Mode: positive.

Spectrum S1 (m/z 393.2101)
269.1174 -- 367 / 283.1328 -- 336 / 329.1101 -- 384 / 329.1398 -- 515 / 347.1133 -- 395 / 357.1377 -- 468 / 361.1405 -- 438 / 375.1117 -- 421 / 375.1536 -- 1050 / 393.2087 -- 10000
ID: Not annotated. RT = 217 s

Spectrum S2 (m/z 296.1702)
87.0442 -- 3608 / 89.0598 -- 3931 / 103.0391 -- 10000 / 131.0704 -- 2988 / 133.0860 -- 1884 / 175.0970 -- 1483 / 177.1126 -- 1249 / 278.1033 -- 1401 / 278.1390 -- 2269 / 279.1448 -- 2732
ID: Low-mass fragments fit 133.0860 C6H13O3+, 131.0704 C6H11O3+, 103.0391 C4H7O3+, 89.0598 C4H9O2+, 87.0442 C4H7O2+. Commonly read as 133.0860 (polyethylene glycol unit), 89.0598 (polyethylene glycol unit), though other structures fit. RT = 217 s

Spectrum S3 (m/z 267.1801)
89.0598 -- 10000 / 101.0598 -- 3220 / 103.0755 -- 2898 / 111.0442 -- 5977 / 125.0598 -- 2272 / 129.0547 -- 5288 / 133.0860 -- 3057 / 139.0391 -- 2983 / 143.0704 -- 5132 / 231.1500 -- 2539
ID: Low-mass fragments fit 133.0860 C6H13O3+, 103.0755 C5H11O2+, 89.0598 C4H9O2+. Commonly read as 133.0860 (polyethylene glycol unit), 89.0598 (polyethylene glycol unit), though other structures fit. RT = 218 s

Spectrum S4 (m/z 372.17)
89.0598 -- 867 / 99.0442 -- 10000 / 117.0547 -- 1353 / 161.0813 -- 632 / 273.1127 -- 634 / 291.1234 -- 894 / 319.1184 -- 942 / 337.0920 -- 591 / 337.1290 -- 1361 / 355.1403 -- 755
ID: Likely metal adduct ion. This scan alone may not settle the call. RT = 218 s

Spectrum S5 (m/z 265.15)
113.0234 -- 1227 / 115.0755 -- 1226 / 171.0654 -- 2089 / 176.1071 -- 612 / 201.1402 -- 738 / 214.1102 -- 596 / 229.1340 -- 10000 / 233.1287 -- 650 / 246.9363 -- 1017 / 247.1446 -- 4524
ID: Unassigned. RT = 220 s

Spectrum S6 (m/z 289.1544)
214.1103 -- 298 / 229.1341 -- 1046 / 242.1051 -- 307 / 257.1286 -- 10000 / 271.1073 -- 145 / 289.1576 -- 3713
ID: Not annotated. RT = 221 s

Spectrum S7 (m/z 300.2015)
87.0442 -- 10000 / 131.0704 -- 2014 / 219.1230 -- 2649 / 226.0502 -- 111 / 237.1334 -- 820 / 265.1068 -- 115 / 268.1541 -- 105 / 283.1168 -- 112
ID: Low-mass fragments fit 87.0442 C4H7O2+. RT = 221 s

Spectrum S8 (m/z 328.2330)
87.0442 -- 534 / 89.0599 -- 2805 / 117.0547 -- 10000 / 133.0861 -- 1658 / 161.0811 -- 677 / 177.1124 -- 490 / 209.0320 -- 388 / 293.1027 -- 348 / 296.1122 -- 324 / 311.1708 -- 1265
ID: Low-mass fragments fit 117.0547 C5H9O3+, 89.0599 C4H9O2+, 87.0442 C4H7O2+. Commonly read as 89.0599 (polyethylene glycol unit), though other structures fit. RT = 221 s

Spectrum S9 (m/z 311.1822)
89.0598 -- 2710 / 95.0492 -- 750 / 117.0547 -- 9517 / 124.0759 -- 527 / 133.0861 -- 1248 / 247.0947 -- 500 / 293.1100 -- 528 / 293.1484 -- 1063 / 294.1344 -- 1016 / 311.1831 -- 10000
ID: Low-mass fragments fit 133.0861 C6H13O3+, 117.0547 C5H9O3+, 95.0492 C6H7O+, 89.0598 C4H9O2+. Commonly read as 89.0598 (polyethylene glycol unit), though other structures fit. RT = 222 s

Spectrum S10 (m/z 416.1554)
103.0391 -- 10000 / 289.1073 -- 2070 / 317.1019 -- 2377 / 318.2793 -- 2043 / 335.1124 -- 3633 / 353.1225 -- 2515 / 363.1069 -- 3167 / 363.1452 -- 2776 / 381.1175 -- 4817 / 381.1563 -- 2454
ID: Low-mass fragments fit 103.0391 C4H7O3+. RT = 222 s

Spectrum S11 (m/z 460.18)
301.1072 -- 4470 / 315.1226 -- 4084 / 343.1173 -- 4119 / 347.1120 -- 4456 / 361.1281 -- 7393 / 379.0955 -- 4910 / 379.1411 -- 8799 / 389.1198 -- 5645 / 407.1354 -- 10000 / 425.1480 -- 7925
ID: No confident match or formula. RT = 223 s

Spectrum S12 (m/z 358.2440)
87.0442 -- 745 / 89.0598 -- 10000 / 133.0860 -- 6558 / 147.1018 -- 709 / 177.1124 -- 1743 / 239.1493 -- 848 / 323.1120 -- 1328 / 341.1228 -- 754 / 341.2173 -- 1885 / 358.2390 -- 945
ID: Low-mass fragments fit 147.1018 C7H15O3+, 133.0860 C6H13O3+, 89.0598 C4H9O2+, 87.0442 C4H7O2+. Commonly read as 133.0860 (polyethylene glycol unit), 89.0598 (polyethylene glycol unit), though other structures fit. RT = 224 s

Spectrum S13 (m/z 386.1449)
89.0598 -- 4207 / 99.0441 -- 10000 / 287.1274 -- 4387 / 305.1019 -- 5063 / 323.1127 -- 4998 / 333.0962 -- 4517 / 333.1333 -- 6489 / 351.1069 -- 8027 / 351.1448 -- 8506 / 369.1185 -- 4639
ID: Low-mass fragments fit 99.0441 C5H7O2+, 89.0598 C4H9O2+. Commonly read as 89.0598 (polyethylene glycol unit), though other structures fit. RT = 225 s

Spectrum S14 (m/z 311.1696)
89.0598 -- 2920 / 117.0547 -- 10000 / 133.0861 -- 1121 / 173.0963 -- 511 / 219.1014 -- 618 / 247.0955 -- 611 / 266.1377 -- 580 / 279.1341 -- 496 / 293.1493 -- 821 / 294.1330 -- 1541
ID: Low-mass fragments fit 133.0861 C6H13O3+, 117.0547 C5H9O3+, 89.0598 C4H9O2+. Commonly read as 89.0598 (polyethylene glycol unit), though other structures fit. RT = 226 s

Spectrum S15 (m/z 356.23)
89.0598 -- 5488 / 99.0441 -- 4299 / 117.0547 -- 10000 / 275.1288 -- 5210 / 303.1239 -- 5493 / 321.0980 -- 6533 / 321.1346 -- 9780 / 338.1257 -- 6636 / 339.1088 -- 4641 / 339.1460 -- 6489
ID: Low-mass fragments fit 117.0547 C5H9O3+, 99.0441 C5H7O2+, 89.0598 C4H9O2+. Commonly read as 89.0598 (polyethylene glycol unit), though other structures fit. RT = 226 s

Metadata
Source given for the study: environmental samples
Mass spectrometer: Q Exactive
This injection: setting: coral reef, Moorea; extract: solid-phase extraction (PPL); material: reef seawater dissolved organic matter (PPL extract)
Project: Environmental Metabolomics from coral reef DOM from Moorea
